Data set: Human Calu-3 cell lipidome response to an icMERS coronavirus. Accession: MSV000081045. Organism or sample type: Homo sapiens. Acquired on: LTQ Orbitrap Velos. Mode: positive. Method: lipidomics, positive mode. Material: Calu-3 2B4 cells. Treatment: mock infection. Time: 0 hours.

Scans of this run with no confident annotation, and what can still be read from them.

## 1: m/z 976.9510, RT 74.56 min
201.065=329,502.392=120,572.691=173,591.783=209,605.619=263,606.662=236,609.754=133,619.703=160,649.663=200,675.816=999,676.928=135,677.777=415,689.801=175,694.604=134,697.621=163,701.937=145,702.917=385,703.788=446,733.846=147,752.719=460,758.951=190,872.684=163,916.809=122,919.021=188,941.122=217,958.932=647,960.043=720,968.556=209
Ion formula probably C63H124NO5+. What was isolated is the M+2 isotope of that ion.

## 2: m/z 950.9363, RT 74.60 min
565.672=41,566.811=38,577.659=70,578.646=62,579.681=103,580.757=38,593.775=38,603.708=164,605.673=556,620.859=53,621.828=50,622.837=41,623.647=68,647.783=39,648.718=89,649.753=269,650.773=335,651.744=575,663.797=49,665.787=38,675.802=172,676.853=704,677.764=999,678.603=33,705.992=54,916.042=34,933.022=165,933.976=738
Ion formula probably C61H122NO5+. What was isolated is the M+2 isotope of that ion.

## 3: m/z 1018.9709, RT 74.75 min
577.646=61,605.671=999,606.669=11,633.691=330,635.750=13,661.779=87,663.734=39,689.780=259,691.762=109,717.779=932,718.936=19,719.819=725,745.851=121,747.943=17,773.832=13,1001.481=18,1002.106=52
Ion formula probably C65H128NO6+. A better scan would help confirm this.
